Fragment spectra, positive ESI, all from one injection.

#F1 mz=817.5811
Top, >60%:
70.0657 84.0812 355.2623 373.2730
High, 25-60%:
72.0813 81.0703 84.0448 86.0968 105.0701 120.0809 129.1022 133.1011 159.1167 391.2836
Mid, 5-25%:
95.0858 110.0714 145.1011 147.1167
Small ions: 159.1167 C12H15+, 147.1167 C11H15+, 145.1011 C11H13+, 133.1011 C10H13+, 120.0809 C8H10N+, 105.0701 C8H9+, 95.0858 C7H11+, 86.0968 C5H12N+, 84.0812 C5H10N+, 84.0448 C4H6NO+, 81.0703 C6H9+, 72.0813 C4H10N+, 70.0657 C4H8N+. Often a marker: 120.0809 (phenylalanine immonium), 86.0968 (leucine or isoleucine immonium), 84.0812 (lysine or pipecolate immonium); isomers are possible. It comes off at 159 s.

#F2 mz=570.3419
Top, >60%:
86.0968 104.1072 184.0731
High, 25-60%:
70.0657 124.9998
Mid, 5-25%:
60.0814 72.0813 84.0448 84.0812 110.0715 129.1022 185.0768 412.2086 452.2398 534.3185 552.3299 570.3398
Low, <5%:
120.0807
Tentatively the lipid LPC 18:1;O3 (C26H52NO10P, [M+H]+). It comes off at 147 s.
Annotated peaks: 60.0814: C3H10N+; 70.0657: C4H8N+; 72.0813: C4H10N+; 84.0448: C4H6NO+; 84.0812: C5H10N+; 86.0968: C5H12N+; 104.1072: C5H14NO+; 120.0807: C8H10N+; 124.9998: C2H6O4P+; 184.0731: C5H15NO4P+; 412.2086: C17H35NO8P+; 452.2398: C20H39NO8P+; 534.3185: C26H49NO8P+ (loss of 2 H2O); 552.3299: C26H51NO9P+ (loss of H2O); 570.3398: C26H53NO10P+ (precursor)

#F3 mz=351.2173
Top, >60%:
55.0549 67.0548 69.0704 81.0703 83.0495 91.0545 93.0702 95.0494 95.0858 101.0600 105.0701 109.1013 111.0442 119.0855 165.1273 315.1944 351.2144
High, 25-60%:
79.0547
Small ions: 119.0855 C9H11+, 109.1013 C8H13+, 105.0701 C8H9+, 95.0858 C7H11+, 93.0702 C7H9+, 91.0545 C7H7+, 81.0703 C6H9+, 79.0547 C6H7+, 69.0704 C5H9+, 67.0548 C5H7+, 55.0549 C4H7+. Often a marker: 91.0545 (benzyl or tropylium); isomers are possible. It comes off at 148 s.

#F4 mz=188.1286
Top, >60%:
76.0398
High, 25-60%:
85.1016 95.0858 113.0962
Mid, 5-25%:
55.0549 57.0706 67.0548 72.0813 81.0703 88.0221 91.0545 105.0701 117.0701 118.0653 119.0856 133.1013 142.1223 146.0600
Ion C9H18NO3+, likely [M+H]+ of C9H17NO3; structure open. It comes off at 149 s.
Annotated peaks: 55.0549: C4H7+; 57.0706: C4H9+; 67.0548: C5H7+; 72.0813: C4H10N+; 76.0398: C2H6NO2+; 81.0703: C6H9+; 85.1016: C6H13+; 91.0545: C7H7+ (loss of C2H11NO3); 95.0858: C7H11+ (loss of C2H7NO3); 105.0701: C8H9+ (loss of CH9NO3); 113.0962: C7H13O+ (loss of C2H5NO2); 117.0701: C9H9+ (loss of H9NO3); 118.0653: C8H8N+ (loss of CH10O3); 142.1223: C8H16NO+ (loss of CH2O2)

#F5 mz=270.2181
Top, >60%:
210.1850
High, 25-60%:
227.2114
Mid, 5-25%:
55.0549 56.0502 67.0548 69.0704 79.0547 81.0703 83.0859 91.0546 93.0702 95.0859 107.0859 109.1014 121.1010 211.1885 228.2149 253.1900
Ion C14H28N3O2+, likely [M+H]+ of C14H27N3O2; structure open. It comes off at 148 s.
Annotated peaks: 55.0549: C4H7+; 56.0502: C3H6N+; 67.0548: C5H7+; 69.0704: C5H9+; 79.0547: C6H7+; 81.0703: C6H9+; 83.0859: C6H11+; 91.0546: C7H7+; 93.0702: C7H9+; 95.0859: C7H11+; 107.0859: C8H11+; 109.1014: C8H13+; 121.1010: C9H13+; 210.1850: C13H24NO+ (loss of CH4N2O); 227.2114: C13H27N2O+ (loss of HNCO); 253.1900: C14H25N2O2+ (loss of NH3)

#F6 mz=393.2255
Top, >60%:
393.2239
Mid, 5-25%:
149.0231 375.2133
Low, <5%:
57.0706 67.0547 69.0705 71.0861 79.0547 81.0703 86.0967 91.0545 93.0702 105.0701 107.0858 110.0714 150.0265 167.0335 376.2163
Best ion formula, uncertain: C20H34NaO6+. It comes off at 151 s.
Annotated peaks: 57.0706: C4H9+; 67.0547: C5H7+; 69.0705: C5H9+; 71.0861: C5H11+; 79.0547: C6H7+; 81.0703: C6H9+; 91.0545: C7H7+; 93.0702: C7H9+; 105.0701: C8H9+; 107.0858: C8H11+; 149.0231: C8H5O3+; 167.0335: C8H7O4+; 375.2133: C20H32NaO5+ (loss of H2O); 393.2239: C20H34NaO6+ (precursor)

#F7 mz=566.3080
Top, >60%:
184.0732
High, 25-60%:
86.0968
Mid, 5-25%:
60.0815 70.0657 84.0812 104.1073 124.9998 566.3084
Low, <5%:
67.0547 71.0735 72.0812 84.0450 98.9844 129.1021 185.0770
Small ions: 104.1073 C5H14NO+, 86.0968 C5H12N+, 84.0812 C5H10N+, 70.0657 C4H8N+, 60.0815 C3H10N+. It comes off at 154 s.

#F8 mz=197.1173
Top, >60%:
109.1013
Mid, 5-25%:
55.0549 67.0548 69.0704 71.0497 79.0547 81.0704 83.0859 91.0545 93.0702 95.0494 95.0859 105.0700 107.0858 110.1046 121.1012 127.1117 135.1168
The ion is C11H17O3+. This scan alone may not settle the call. It comes off at 158 s.
Annotated peaks: 55.0549: C4H7+; 67.0548: C5H7+; 69.0704: C5H9+; 71.0497: C4H7O+; 79.0547: C6H7+; 81.0704: C6H9+; 83.0859: C6H11+; 91.0545: C7H7+; 93.0702: C7H9+; 95.0494: C6H7O+; 95.0859: C7H11+; 105.0700: C8H9+ (loss of C3H8O3); 107.0858: C8H11+ (loss of C3H6O3); 109.1013: C8H13+ (loss of C3H4O3); 121.1012: C9H13+ (loss of C2H4O3); 127.1117: C8H15O+ (loss of C3H2O2); 135.1168: C10H15+ (loss of CH2O3)

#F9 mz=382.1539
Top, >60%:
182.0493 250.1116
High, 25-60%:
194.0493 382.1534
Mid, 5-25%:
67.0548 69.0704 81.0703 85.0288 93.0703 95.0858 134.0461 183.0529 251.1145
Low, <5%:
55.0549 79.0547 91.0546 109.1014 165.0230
Likely CSc1nc(NCC=C(C)C)c2ncn(C3OC(CO)C(O)C3O)c2n1 (C16H23N5O4S, [M+H]+). It comes off at 156 s.
Ranked candidates for C16H23N5O4S [M+H]+: CSc1nc(NCC=C(C)C)c2ncn(C3OC(CO)C(O)C3O)c2n1: 0.72; none of these: 0.28
Annotated peaks: 55.0549: C4H7+; 67.0548: C5H7+; 69.0704: C5H9+; 79.0547: C6H7+; 81.0703: C6H9+; 85.0288: C4H5O2+; 91.0546: C7H7+; 93.0703: C7H9+; 95.0858: C7H11+; 109.1014: C8H13+; 134.0461: C5H4N5+; 165.0230: C6H5N4S+; 382.1534: C16H24N5O4S+ (precursor)

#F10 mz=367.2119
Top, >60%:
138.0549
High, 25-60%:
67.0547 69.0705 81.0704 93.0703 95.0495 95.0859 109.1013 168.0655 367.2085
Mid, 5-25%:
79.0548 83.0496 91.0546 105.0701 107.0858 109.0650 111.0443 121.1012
Candidate ion formulas, none certain: C21H27N4O2+ (100% of fragment height). If right, neutral C21H26N4O2, [M+H]+. Assuming C21H27N4O2+: fragment formulas: 138.0549 C7H8NO2+, 121.1012 C9H13+, 111.0443 C6H7O2+, 109.1013 C8H13+, 109.0650 C7H9O+, 107.0858 C8H11+, 105.0701 C8H9+, 95.0859 C7H11+, 95.0495 C6H7O+, 93.0703 C7H9+, 91.0546 C7H7+, 83.0496 C5H7O+, 81.0704 C6H9+, 79.0548 C6H7+, 69.0705 C5H9+, 67.0547 C5H7+. It comes off at 149 s.

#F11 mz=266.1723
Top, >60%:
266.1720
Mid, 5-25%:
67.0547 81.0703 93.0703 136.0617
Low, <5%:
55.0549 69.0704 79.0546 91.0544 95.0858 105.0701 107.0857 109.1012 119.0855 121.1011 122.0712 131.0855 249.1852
The ion is C13H25NNaO3+. This ion alone may not settle the call. It comes off at 156 s.
Annotated peaks: 55.0549: C4H7+; 67.0547: C5H7+; 69.0704: C5H9+; 79.0546: C6H7+; 81.0703: C6H9+; 91.0544: C7H7+; 93.0703: C7H9+; 95.0858: C7H11+; 105.0701: C8H9+; 107.0857: C8H11+; 109.1012: C8H13+; 119.0855: C9H11+; 121.1011: C9H13+; 131.0855: C10H11+; 266.1720: C13H25NNaO3+ (precursor)

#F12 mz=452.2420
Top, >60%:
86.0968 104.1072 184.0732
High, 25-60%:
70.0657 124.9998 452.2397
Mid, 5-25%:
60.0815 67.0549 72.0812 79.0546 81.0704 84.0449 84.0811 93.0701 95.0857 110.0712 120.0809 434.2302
Ion C20H39NO8P+, likely [M+H]+ of C20H38NO8P; structure open. It comes off at 149 s.
Annotated peaks: 60.0815: C3H10N+; 67.0549: C5H7+; 70.0657: C4H8N+; 72.0812: C4H10N+; 79.0546: C6H7+; 81.0704: C6H9+; 84.0449: C4H6NO+; 84.0811: C5H10N+; 86.0968: C5H12N+; 93.0701: C7H9+; 95.0857: C7H11+; 104.1072: C5H14NO+; 120.0809: C8H10N+; 124.9998: C2H6O4P+; 184.0732: C5H15NO4P+; 434.2302: C20H37NO7P+ (loss of H2O); 452.2397: C20H39NO8P+ (precursor)

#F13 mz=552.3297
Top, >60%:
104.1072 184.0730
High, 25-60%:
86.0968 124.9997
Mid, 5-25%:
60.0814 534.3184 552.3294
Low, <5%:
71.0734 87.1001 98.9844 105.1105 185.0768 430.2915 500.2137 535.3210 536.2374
Tentatively the lipid LPC 18:2;O2 (C26H50NO9P, [M+H]+). It comes off at 156 s.
Annotated peaks: 60.0814: C3H10N+; 86.0968: C5H12N+; 104.1072: C5H14NO+; 124.9997: C2H6O4P+; 184.0730: C5H15NO4P+; 430.2915: C19H45NO7P+; 534.3184: C26H49NO8P+ (loss of H2O); 552.3294: C26H51NO9P+ (precursor)

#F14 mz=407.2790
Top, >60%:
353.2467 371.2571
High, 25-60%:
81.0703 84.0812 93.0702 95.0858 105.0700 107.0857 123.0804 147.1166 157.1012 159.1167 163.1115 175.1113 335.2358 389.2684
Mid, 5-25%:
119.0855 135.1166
Precursor loses H2O to 389.2684, 3 H2O to 353.2467. Small ions: 159.1167 C12H15+, 157.1012 C12H13+, 147.1166 C11H15+, 135.1166 C10H15+, 119.0855 C9H11+, 107.0857 C8H11+, 105.0700 C8H9+, 95.0858 C7H11+, 93.0702 C7H9+, 84.0812 C5H10N+, 81.0703 C6H9+. Often a marker: 84.0812 (lysine or pipecolate immonium); isomers are possible. It comes off at 155 s.

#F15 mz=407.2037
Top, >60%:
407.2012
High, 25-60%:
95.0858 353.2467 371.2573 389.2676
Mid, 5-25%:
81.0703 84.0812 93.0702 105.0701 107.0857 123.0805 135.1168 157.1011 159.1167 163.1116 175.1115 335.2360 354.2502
Ion C18H35N2O4S2+, likely [M+H]+ of C18H34N2O4S2; structure open. It comes off at 154 s.
Annotated peaks: 81.0703: C6H9+; 84.0812: C5H10N+; 93.0702: C7H9+; 95.0858: C7H11+; 105.0701: C8H9+; 107.0857: C8H11+; 123.0805: C8H11O+; 135.1168: C10H15+; 157.1011: C12H13+; 159.1167: C12H15+; 163.1116: C11H15O+; 175.1115: C12H15O+; 335.2360: C16H35N2O3S+ (loss of C2OS); 407.2012: C18H35N2O4S2+ (precursor)

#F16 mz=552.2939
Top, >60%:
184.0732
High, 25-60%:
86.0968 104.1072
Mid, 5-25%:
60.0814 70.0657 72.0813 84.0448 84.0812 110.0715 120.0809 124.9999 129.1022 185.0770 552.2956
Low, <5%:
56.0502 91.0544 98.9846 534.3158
Small ions: 120.0809 C8H10N+, 104.1072 C5H14NO+, 86.0968 C5H12N+, 84.0812 C5H10N+, 84.0448 C4H6NO+, 72.0813 C4H10N+, 70.0657 C4H8N+, 60.0814 C3H10N+. Often a marker: 104.1072 (choline), 84.0812 (lysine or pipecolate immonium), 70.0657 (proline immonium); isomers are possible. It comes off at 151 s.

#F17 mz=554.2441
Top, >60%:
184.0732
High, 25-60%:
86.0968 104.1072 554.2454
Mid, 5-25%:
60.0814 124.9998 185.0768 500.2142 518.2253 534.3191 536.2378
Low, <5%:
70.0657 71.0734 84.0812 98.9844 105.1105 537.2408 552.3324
Precursor loses H2O to 536.2378, 3 H2O to 500.2142. Small ions: 104.1072 C5H14NO+, 86.0968 C5H12N+, 60.0814 C3H10N+. Often a marker: 104.1072 (choline); isomers are possible. It comes off at 154 s.

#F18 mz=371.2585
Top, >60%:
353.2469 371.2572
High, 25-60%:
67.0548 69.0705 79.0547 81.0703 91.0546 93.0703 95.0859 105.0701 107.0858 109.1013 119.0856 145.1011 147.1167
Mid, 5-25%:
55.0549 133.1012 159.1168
Small ions: 159.1168 C12H15+, 147.1167 C11H15+, 145.1011 C11H13+, 133.1012 C10H13+, 119.0856 C9H11+, 109.1013 C8H13+, 107.0858 C8H11+, 105.0701 C8H9+, 95.0859 C7H11+, 93.0703 C7H9+, 91.0546 C7H7+, 81.0703 C6H9+, 79.0547 C6H7+, 69.0705 C5H9+, 67.0548 C5H7+, 55.0549 C4H7+. Often a marker: 91.0546 (benzyl or tropylium); isomers are possible. It comes off at 150 s.

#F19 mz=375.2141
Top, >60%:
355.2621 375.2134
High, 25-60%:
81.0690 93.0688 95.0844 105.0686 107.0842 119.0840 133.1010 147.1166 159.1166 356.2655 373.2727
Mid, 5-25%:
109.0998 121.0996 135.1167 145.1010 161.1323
Best ion formula, uncertain: C20H32NaO5+. It comes off at 156 s.
Annotated peaks: 81.0690: C6H9+; 133.1010: C10H13+; 135.1167: C10H15+; 145.1010: C11H13+; 147.1166: C11H15+; 159.1166: C12H15+; 161.1323: C12H17+; 375.2134: C20H32NaO5+ (precursor)

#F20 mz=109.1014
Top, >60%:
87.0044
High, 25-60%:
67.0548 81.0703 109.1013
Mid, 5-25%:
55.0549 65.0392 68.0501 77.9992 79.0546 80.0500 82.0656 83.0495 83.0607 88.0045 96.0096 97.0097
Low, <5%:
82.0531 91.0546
Best ion formula, uncertain: C8H13+. This scan alone may not settle the call. It comes off at 158 s.

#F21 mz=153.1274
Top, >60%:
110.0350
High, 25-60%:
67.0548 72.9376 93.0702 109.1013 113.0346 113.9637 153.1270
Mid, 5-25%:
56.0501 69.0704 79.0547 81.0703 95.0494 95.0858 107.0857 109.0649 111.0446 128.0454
Ion C10H17O+, likely [M+H]+ of C10H16O; structure open. It comes off at 156 s.

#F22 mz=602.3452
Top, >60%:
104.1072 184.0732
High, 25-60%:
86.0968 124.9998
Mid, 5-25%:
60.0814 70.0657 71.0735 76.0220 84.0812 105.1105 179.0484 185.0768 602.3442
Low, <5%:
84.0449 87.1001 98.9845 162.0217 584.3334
Probably PC 22:4;O, C30H52NO9P, as [M+H]+. It comes off at 158 s.
Annotated peaks: 60.0814: C3H10N+; 70.0657: C4H8N+; 84.0812: C5H10N+; 86.0968: C5H12N+; 98.9845: H4O4P+; 104.1072: C5H14NO+; 124.9998: C2H6O4P+; 179.0484: C13H7O+; 184.0732: C5H15NO4P+; 602.3442: C30H53NO9P+ (precursor)

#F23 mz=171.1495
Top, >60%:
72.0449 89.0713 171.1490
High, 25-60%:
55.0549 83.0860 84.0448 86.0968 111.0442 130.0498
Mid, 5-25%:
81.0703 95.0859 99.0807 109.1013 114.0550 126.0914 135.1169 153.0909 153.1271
Ion C9H19N2O+, likely [M+H]+ of C9H18N2O; structure open. It comes off at 150 s.
Annotated peaks: 55.0549: C4H7+; 72.0449: C3H6NO+ (loss of C6H13N); 81.0703: C6H9+ (loss of C3H10N2O); 83.0860: C6H11+ (loss of C3H8N2O); 84.0448: C4H6NO+ (loss of C5H13N); 86.0968: C5H12N+ (loss of C4H7NO); 89.0713: C3H9N2O+ (loss of C6H10); 95.0859: C7H11+ (loss of C2H8N2O); 99.0807: C6H11O+ (loss of C3H8N2); 109.1013: C8H13+ (loss of CH6N2O); 126.0914: C7H12NO+ (loss of C2H7N); 171.1490: C9H19N2O+ (precursor)

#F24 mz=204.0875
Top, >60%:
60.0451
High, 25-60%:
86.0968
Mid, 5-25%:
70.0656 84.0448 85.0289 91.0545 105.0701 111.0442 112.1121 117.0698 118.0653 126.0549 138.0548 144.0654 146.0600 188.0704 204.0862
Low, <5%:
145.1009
The ion is C8H14NO5+. This scan alone may not settle the call. It comes off at 146 s.
Ranked candidates for C8H15NO6 [M+H-H2O]+: N-Acetyl-glucopyranosylamine, CC(=O)NC1OC(CO)C(O)C(O)C1O: 0.09; N-acetylglucosamine, CC(=O)NC1C(O)OC(CO)C(O)C1O: 0.03; none of these: 0.88
Annotated peaks: 60.0451: C2H6NO+; 70.0656: C4H8N+; 84.0448: C4H6NO+; 85.0289: C4H5O2+; 86.0968: C5H12N+; 91.0545: C7H7+; 111.0442: C6H7O2+ (loss of C2H7NO3); 126.0549: C6H8NO2+ (loss of C2H6O3); 138.0548: C7H8NO2+ (loss of CH6O3); 144.0654: C6H10NO3+ (loss of C2H4O2); 204.0862: C8H14NO5+ (precursor)

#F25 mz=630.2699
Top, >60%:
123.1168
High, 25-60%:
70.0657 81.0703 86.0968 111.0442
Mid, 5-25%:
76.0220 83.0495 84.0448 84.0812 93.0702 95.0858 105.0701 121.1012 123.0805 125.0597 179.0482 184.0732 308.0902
Small ions: 123.1168 C9H15+, 121.1012 C9H13+, 105.0701 C8H9+, 95.0858 C7H11+, 93.0702 C7H9+, 86.0968 C5H12N+, 84.0812 C5H10N+, 84.0448 C4H6NO+, 81.0703 C6H9+, 70.0657 C4H8N+. Often a marker: 84.0812 (lysine or pipecolate immonium), 84.0448 (glutamate or glutamine fragment), 70.0657 (proline immonium); isomers are possible. Candidate ion formulas, none certain: C24H44N3O16+ (95% of fragment height). It comes off at 151 s.

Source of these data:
Source: Mus musculus
Mass spectrometer: Q Exactive Plus
Health: acute Chagas disease
Strain: C3H/HeJ
Material: liver
Time: 17 days after infection
Treatment: infected, vehicle (water)
Method: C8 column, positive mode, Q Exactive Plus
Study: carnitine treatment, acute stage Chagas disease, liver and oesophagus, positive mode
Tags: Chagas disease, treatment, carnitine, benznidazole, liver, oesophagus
